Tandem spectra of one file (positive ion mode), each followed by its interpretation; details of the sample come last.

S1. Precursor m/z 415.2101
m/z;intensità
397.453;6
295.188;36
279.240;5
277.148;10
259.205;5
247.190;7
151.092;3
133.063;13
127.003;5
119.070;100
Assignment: Best ion formula, uncertain: C24H31O6+. A better scan would help confirm this. (p = 0.78). Retention time: 11.5 min.
Peaks: 295.188 C17H27O4+ (loss of C7H4O2); 259.205 C18H27O+ (loss of C6H4O5); 127.003 C5H3O4+; 119.070 C5H11O3+

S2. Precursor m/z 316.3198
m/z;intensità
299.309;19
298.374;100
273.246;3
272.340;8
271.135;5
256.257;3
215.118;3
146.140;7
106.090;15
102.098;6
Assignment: Best ion formula, uncertain: C19H42NO2+. A better scan would help confirm this. Some main peaks are unassigned, so the spectrum may be mixed. Retention time: 11.4 min.

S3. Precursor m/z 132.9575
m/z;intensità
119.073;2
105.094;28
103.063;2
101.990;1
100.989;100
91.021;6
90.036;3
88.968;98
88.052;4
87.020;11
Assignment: Reads as inorganic or metal-containing ion. A better scan would help confirm this. (p = 0.77). Retention time: 11.5 min.

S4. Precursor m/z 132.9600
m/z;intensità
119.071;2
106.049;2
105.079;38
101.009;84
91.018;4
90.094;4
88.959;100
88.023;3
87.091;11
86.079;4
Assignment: Reads as inorganic or metal-containing ion. A better scan would help confirm this. (p = 0.78). Retention time: 11.4 min.

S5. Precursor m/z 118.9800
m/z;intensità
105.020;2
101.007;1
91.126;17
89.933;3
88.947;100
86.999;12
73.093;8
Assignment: Reads as inorganic or metal-containing ion. A better scan would help confirm this. (p = 0.78). Retention time: 11.5 min.

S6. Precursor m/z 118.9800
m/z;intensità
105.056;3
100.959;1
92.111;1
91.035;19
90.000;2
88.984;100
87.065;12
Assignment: Reads as inorganic or metal-containing ion. A better scan would help confirm this. (p = 0.78). Retention time: 11.4 min.

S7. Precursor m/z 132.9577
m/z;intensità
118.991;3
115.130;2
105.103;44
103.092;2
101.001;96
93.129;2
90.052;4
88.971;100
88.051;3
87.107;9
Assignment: Reads as inorganic or metal-containing ion. A better scan would help confirm this. (p = 0.76). Retention time: 11.4 min.

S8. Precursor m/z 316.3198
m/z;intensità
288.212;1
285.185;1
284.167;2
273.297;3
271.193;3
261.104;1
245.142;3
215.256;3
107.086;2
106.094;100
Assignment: Best ion formula, uncertain: C19H42NO2+. A better scan would help confirm this. Some main peaks are unassigned, so the spectrum may be mixed. Retention time: 11.4 min.

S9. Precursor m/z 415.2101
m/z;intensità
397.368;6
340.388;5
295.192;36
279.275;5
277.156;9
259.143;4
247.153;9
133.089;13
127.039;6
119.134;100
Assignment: Best ion formula, uncertain: C22H32NaO6+. A better scan would help confirm this. Some main peaks are unassigned, so the spectrum may be mixed. Retention time: 11.5 min.

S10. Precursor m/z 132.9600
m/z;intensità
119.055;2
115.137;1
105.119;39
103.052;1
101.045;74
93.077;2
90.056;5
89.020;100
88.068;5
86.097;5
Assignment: Reads as inorganic or metal-containing ion. A better scan would help confirm this. (p = 0.78). Retention time: 11.4 min.

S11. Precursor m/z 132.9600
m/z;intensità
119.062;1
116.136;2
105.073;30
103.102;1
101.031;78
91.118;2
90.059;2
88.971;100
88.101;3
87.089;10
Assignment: Reads as inorganic or metal-containing ion. A better scan would help confirm this. (p = 0.78). Retention time: 11.4 min.

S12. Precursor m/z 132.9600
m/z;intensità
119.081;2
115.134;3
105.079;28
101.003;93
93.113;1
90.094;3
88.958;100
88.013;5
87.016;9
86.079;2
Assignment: Reads as inorganic or metal-containing ion. A better scan would help confirm this. (p = 0.78). Retention time: 11.5 min.

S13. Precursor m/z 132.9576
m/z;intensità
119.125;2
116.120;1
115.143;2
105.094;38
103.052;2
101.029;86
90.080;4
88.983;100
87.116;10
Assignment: Reads as inorganic or metal-containing ion. A better scan would help confirm this. (p = 0.78). Retention time: 11.5 min.

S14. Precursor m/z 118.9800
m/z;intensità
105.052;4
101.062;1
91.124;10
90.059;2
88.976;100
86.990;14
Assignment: Reads as inorganic or metal-containing ion. A better scan would help confirm this. (p = 0.78). Retention time: 11.4 min.

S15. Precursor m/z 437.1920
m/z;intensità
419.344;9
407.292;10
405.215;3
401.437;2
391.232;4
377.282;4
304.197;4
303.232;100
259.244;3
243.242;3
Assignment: Best ion formula, uncertain: C24H30NaO6+. Another ion of the same compound would help confirm this. Some main peaks are unassigned, so the spectrum may be mixed. Retention time: 11.5 min.

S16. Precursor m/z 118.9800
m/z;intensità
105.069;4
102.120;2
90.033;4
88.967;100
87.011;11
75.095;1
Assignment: Reads as inorganic or metal-containing ion. A better scan would help confirm this. (p = 0.78). Retention time: 11.4 min.

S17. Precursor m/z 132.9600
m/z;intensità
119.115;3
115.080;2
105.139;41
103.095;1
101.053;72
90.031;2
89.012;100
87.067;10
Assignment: Reads as inorganic or metal-containing ion. A better scan would help confirm this. (p = 0.78). Retention time: 11.3 min.

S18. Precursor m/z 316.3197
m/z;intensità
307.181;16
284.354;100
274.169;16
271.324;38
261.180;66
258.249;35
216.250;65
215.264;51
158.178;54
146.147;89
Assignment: Best ion formula, uncertain: C19H42NO2+. A better scan would help confirm this. Some main peaks are unassigned, so the spectrum may be mixed. Retention time: 11.4 min.

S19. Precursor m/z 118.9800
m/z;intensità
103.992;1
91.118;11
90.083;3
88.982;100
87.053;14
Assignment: Reads as inorganic or metal-containing ion. A better scan would help confirm this. (p = 0.78). Retention time: 11.4 min.

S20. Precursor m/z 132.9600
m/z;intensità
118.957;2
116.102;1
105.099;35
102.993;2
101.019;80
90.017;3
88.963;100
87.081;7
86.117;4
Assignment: Reads as inorganic or metal-containing ion. A better scan would help confirm this. (p = 0.78). Retention time: 11.4 min.

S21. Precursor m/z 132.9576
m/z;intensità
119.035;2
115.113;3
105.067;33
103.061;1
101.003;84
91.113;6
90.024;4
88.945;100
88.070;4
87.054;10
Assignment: Reads as inorganic or metal-containing ion. A better scan would help confirm this. (p = 0.78). Retention time: 11.5 min.

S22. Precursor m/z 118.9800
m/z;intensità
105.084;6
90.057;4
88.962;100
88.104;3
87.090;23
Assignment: Reads as inorganic or metal-containing ion. A better scan would help confirm this. (p = 0.78). Retention time: 11.5 min.

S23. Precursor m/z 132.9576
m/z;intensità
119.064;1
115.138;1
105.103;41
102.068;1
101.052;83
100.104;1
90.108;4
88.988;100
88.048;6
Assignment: Reads as inorganic or metal-containing ion. A better scan would help confirm this. (p = 0.76). Retention time: 11.4 min.

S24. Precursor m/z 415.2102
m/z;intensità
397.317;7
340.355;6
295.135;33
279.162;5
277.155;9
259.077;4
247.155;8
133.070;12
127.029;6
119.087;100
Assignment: Best ion formula, uncertain: C24H31O6+. A better scan would help confirm this. (p = 0.78). Retention time: 11.5 min.
Peaks: 295.135 C19H19O3+ (loss of C5H12O3); 247.155 C12H23O5+ (loss of C12H8O); 119.087 C9H11+

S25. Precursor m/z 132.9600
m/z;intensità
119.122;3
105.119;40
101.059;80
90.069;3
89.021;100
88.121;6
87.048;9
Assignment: Reads as inorganic or metal-containing ion. A better scan would help confirm this. (p = 0.78). Retention time: 11.4 min.

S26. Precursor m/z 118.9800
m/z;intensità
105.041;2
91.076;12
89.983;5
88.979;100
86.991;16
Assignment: Reads as inorganic or metal-containing ion. A better scan would help confirm this. (p = 0.78). Retention time: 11.4 min.

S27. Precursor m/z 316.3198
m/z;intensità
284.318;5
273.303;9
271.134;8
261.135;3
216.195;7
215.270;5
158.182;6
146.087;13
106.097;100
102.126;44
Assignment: Best ion formula, uncertain: C19H42NO2+. A better scan would help confirm this. Some main peaks are unassigned, so the spectrum may be mixed. Retention time: 11.4 min.

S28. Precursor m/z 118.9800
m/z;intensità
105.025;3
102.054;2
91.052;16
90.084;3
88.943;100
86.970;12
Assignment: Reads as inorganic or metal-containing ion. A better scan would help confirm this. (p = 0.77). Retention time: 11.5 min.

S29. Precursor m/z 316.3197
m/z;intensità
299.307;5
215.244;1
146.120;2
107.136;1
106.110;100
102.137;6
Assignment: Best ion formula, uncertain: C19H42NO2+. A better scan would help confirm this. Some main peaks are unassigned, so the spectrum may be mixed. Retention time: 11.4 min.

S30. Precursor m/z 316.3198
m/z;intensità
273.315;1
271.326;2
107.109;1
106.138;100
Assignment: Best ion formula, uncertain: C19H42NO2+. A better scan would help confirm this. Some main peaks are unassigned, so the spectrum may be mixed. Retention time: 11.4 min.

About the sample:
Sample origin: Homo sapiens
Instrument: LTQ Orbitrap Velos (Thermo Scientific)
Material: maternal plasma
Data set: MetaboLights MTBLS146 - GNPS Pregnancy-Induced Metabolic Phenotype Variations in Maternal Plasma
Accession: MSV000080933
